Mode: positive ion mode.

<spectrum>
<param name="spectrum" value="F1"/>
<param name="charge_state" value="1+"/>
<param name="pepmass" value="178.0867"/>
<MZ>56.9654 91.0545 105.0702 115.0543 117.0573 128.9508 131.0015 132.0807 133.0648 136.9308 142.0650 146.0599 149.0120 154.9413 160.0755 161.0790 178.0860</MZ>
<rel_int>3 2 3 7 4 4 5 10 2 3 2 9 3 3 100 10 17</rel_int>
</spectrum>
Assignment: [M+H]+ of C10H11NO2, probably 5-Hydroxytryptophol, OCCc1c[nH]c2ccc(O)cc12. (p = 0.82). It comes off at 1.7 min.
Peak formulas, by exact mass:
m/z 178.0860 C10H12NO2+ (precursor)
m/z 160.0755 C10H10NO+
m/z 146.0599 C9H8NO+
m/z 132.0807 C9H10N+
m/z 115.0543 C9H7+
Candidates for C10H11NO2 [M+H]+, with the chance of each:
5-Hydroxytryptophol, OCCc1c[nH]c2ccc(O)cc12, p=82%
not listed, p=18%

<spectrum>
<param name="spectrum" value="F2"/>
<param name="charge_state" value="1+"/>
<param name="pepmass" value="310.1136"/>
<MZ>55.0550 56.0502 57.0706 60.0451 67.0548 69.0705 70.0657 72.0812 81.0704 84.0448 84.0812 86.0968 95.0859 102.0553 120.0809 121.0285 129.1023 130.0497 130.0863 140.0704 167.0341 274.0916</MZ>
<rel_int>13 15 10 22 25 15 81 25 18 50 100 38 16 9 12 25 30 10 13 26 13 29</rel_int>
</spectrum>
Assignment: [M+H]+ of C11H19NO9; best candidate, uncertain: N-acetylneuraminate, CC(=O)NC1C(O)CC(O)(C(=O)O)OC1C(O)C(O)CO. (p = 0.67). It comes off at 1.8 min.
Peak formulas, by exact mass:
m/z 274.0916 C11H16NO7+
m/z 167.0341 C8H7O4+
m/z 140.0704 C7H10NO2+
m/z 130.0863 C6H12NO2+
m/z 130.0497 C5H8NO3+
m/z 121.0285 C7H5O2+
m/z 120.0809 C8H10N+
m/z 102.0553 C4H8NO2+
m/z 95.0859 C7H11+
m/z 86.0968 C5H12N+
m/z 84.0812 C5H10N+
m/z 84.0448 C4H6NO+
m/z 81.0704 C6H9+
m/z 72.0812 C4H10N+
m/z 70.0657 C4H8N+
m/z 69.0705 C5H9+
m/z 67.0548 C5H7+
m/z 60.0451 C2H6NO+
m/z 57.0706 C4H9+
m/z 56.0502 C3H6N+
m/z 55.0550 C4H7+
Candidates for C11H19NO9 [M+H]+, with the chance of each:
N-acetylneuraminate, CC(=O)NC1C(O)CC(O)(C(=O)O)OC1C(O)C(O)CO, p=67%
Aceneuramic acid, CC(=O)NC(C(O)CC(=O)C(=O)O)C(O)C(O)C(O)CO, p=9%
not listed, p=24%

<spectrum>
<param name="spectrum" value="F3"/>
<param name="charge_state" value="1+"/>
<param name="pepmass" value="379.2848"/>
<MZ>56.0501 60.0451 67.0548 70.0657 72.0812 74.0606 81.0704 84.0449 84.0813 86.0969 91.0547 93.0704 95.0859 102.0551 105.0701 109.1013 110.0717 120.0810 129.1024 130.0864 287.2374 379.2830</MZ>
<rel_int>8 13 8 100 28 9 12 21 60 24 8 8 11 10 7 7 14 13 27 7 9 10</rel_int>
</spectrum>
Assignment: Fragments with one fitting formula: 120.0810 C8H10N+, 109.1013 C8H13+, 105.0701 C8H9+, 102.0551 C4H8NO2+, 95.0859 C7H11+, 93.0704 C7H9+, 91.0547 C7H7+, 86.0969 C5H12N+, 84.0813 C5H10N+, 84.0449 C4H6NO+, 81.0704 C6H9+, 74.0606 C3H8NO+, 72.0812 C4H10N+, 70.0657 C4H8N+, 67.0548 C5H7+, 60.0451 C2H6NO+, 56.0501 C3H6N+. It comes off at 1.9 min.

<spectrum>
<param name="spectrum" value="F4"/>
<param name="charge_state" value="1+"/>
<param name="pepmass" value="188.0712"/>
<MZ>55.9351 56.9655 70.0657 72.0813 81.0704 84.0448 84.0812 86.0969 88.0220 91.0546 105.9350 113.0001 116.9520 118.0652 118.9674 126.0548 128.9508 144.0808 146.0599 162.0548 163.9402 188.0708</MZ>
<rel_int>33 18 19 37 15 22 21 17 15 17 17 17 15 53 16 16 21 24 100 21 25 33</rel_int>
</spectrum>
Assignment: Composition C11H10NO2+; not identified further. Possibly formed in the source. It comes off at 1.9 min.

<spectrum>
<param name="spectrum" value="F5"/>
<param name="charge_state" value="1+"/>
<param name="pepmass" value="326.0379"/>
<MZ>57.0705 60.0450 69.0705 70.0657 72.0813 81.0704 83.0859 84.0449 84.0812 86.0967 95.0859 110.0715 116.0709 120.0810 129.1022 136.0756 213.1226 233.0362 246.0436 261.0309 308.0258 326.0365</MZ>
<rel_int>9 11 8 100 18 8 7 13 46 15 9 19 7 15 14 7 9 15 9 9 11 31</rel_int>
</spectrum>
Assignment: Formula candidates: C11H12N5O3S2+ (score 0.54, explains 83%). If right, neutral C11H11N5O3S2, [M+H]+. Assuming C11H12N5O3S2+: fragment formulas: 136.0756 C8H10NO+, 120.0810 C8H10N+, 110.0715 C5H8N3+, 84.0449 C4H6NO+, 81.0704 C6H9+, 70.0657 C4H8N+, 69.0705 C5H9+, 60.0450 C2H6NO+. It comes off at 1.9 min.

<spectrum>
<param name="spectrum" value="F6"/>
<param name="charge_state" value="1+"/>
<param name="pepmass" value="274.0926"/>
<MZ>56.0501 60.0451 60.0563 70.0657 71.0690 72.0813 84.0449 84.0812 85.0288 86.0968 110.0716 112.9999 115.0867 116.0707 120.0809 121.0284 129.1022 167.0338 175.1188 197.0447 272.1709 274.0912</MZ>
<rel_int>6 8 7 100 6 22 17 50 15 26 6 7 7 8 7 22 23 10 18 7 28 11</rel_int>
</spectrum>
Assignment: Ion C11H16NO7+, likely [M+H-2H2O]+ of C11H19NO9; structure open. This scan alone may not settle the call. (p = 0.86). It comes off at 2.0 min.
Peak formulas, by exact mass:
m/z 274.0912 C11H16NO7+ (precursor)
m/z 197.0447 C9H9O5+
m/z 167.0338 C8H7O4+
m/z 121.0284 C7H5O2+
m/z 120.0809 C8H10N+
m/z 116.0707 C5H10NO2+
m/z 86.0968 C5H12N+
m/z 85.0288 C4H5O2+
m/z 84.0812 C5H10N+
m/z 84.0449 C4H6NO+
m/z 72.0813 C4H10N+
m/z 70.0657 C4H8N+
m/z 60.0451 C2H6NO+
m/z 56.0501 C3H6N+
Candidates, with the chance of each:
N-acetylneuraminate, CC(=O)NC1C(O)CC(O)(C(=O)O)OC1C(O)C(O)CO as [M+H-2H2O]+, p=30%
5-N-Acetyl-2-deoxy-2,3-didehydro-neuraminic acid, CC(=O)NC1C(O)C=C(C(=O)O)OC1C(O)C(O)CO as [M+H-H2O]+, p=19%
N-acetyl-2,7-anhydro-alpha-neuraminic acid, CC(=O)NC1C(O)CC2(C(=O)O)OC(C(O)CO)C1O2 as [M+H-H2O]+, p=4%
CC(=O)NC1C2CC(O)(OC1C(O)C(O)CO)C(=O)O2 as [M+H-H2O]+, p=3%
not listed, p=44%

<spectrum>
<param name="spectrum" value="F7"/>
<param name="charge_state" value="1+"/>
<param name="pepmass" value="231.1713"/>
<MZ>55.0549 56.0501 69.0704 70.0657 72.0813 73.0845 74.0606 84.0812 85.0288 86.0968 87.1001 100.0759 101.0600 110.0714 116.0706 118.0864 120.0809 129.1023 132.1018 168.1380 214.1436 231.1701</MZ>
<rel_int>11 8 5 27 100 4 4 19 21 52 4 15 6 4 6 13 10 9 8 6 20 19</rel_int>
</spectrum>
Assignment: Ion formula probably C11H23N2O3+. Likely class: Carboxylic acids and derivatives. (p = 0.65). It comes off at 2.1 min.
Peak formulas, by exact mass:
m/z 231.1701 C11H23N2O3+ (precursor)
m/z 214.1436 C11H20NO3+
m/z 168.1380 C10H18NO+
m/z 132.1018 C6H14NO2+
m/z 129.1023 C6H13N2O+
m/z 120.0809 C8H10N+
m/z 118.0864 C5H12NO2+
m/z 116.0706 C5H10NO2+
m/z 101.0600 C5H9O2+
m/z 100.0759 C5H10NO+
m/z 86.0968 C5H12N+
m/z 85.0288 C4H5O2+
m/z 84.0812 C5H10N+
m/z 72.0813 C4H10N+
m/z 70.0657 C4H8N+
m/z 69.0704 C5H9+
m/z 56.0501 C3H6N+
m/z 55.0549 C4H7+

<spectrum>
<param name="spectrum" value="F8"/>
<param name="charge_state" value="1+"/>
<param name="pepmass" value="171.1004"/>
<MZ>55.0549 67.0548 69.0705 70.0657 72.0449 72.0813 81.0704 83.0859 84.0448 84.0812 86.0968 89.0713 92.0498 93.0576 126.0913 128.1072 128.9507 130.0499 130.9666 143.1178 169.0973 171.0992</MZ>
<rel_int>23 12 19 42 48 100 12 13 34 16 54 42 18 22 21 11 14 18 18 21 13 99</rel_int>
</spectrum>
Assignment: Fragments with one fitting formula: 92.0498 C6H6N+, 83.0859 C6H11+, 81.0704 C6H9+, 69.0705 C5H9+, 67.0548 C5H7+, 55.0549 C4H7+. It comes off at 2.2 min.

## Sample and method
Organism or sample type: Mus musculus
Acquired on: Q Exactive Plus
Study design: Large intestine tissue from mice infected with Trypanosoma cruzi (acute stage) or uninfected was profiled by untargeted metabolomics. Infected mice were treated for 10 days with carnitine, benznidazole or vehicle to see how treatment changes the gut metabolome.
Sample metadata: intestine segment position: C; time: 10 days of treatment; material: large intestine tissue; health: acute Chagas disease (T. cruzi infected); treatment: carnitine
Title: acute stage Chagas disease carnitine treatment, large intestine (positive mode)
